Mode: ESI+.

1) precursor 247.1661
124.0865 (100%) [C6H10N3+] / 148.0876 (23%) [C8H10N3+ (loss of C4H9N3)] / 125.0902 (12%) / 160.0858 (10%) [C9H10N3+ (loss of C3H9N3)] / 189.1124 (9%) [C10H13N4+ (loss of C2H6N2)]
107.0615 (8%) / 188.1161 (7%) / 190.1029 (6%) / 149.0861 (6%) / 207.1297 (6%)
95.0545 (5%) / 165.1099 (5%) / 152.1190 (5%) [C8H14N3+ (loss of C4H5N3)] / 159.0916 (5%) [C10H11N2+ (loss of C2H8N4)] / 135.0549 (4%)
175.0864 (4%) / 203.1064 (4%) / 167.9753 (4%) / 230.1296 (4%) / 145.0835 (4%)
146.0862 (4%) / 174.1167 (4%) / 178.1352 (4%) / 138.0242 (4%) / 199.1059 (4%)
202.2173 (4%) / 136.1443 (3%) / 229.1171 (3%) / 150.1160 (3%) / 229.1727 (3%)
202.0783 (3%) / 216.1102 (3%)
Interpretation: The ion is C12H19N6+. This scan alone may not settle the call. Retention time: 12.1 min.

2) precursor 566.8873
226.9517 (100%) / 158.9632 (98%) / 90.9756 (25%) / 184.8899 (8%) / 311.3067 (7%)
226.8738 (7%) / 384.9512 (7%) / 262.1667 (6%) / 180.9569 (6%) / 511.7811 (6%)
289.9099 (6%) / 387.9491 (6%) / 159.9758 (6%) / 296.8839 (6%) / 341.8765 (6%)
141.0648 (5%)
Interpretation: Reads as inorganic or metal-containing ion. Retention time: 12.2 min.

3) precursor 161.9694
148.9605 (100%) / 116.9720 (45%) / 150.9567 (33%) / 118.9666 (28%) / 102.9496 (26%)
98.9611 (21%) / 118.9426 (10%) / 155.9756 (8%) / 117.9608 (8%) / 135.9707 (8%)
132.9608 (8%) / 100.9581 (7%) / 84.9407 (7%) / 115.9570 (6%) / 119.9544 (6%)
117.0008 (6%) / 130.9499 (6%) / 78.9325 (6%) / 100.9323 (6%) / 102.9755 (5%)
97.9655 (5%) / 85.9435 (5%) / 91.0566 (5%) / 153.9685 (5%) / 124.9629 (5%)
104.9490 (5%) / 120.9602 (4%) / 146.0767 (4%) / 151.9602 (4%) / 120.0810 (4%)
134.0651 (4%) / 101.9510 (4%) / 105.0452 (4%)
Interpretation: Reads as inorganic or metal-containing ion. Retention time: 12.2 min.

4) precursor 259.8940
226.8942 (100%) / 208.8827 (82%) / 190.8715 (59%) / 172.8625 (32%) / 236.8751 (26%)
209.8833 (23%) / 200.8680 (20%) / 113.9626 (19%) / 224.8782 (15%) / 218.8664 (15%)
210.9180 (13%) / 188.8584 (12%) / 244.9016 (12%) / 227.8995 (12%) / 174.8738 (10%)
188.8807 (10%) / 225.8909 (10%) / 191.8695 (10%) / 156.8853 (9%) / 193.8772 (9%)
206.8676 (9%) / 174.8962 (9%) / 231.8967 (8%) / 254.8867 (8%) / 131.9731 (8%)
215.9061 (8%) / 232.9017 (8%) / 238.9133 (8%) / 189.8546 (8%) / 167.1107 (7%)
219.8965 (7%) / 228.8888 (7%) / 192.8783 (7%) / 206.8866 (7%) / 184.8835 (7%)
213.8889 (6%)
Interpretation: Reads as inorganic or metal-containing ion. Retention time: 12.3 min.

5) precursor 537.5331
282.2778 (100%) [C18H36NO+] / 283.2818 (17%) / 281.2950 (16%) [C18H37N2+] / 299.3035 (10%) / 300.3039 (4%)
284.2854 (4%) / 254.2487 (3%) / 371.1619 (3%)
Interpretation: Tentatively N-[2-(hexadecanoylamino)ethyl]hexadecanamide, CCCCCCCCCCCCCCCC(=O)NCCNC(=O)CCCCCCCCCCCCCCC or a related isomer (C34H68N2O2, [M+H]+). This scan alone may not settle the call. Retention time: 11.2 min.
Structure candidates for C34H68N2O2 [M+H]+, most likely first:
N-[2-(hexadecanoylamino)ethyl]hexadecanamide, CCCCCCCCCCCCCCCC(=O)NCCNC(=O)CCCCCCCCCCCCCCC: 70%
none of these: 30%

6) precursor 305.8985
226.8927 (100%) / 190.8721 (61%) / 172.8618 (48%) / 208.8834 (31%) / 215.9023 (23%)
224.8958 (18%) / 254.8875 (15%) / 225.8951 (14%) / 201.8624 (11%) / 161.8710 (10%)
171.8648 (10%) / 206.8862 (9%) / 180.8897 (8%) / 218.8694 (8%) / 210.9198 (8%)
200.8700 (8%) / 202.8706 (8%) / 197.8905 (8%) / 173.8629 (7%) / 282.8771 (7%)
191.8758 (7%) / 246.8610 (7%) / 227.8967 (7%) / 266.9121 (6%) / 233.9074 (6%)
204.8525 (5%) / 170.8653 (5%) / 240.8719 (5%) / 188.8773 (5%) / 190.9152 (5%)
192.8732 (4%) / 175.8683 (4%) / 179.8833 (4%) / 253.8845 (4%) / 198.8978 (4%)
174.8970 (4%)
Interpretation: Reads as inorganic or metal-containing ion. Retention time: 12.3 min.

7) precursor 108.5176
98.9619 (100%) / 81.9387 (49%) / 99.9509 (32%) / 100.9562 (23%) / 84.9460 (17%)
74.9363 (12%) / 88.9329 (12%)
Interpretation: Reads as inorganic or metal-containing ion. Retention time: 12.2 min.

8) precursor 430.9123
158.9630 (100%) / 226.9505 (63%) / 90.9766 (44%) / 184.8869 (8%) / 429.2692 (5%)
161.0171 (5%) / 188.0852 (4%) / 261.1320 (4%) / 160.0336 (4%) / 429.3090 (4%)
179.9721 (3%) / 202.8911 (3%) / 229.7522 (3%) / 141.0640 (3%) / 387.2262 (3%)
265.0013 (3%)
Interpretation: Reads as inorganic or metal-containing ion. Retention time: 12.1 min.

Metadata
Mass spectrometer: impact
This injection: method: C18 RP-UHPLC, Bruker Maxis Impact, positive ESI; run type: blank
Dataset: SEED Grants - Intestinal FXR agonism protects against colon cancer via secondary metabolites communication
Tags: SEED Grants, Mouse, GNPS, Metabolomics
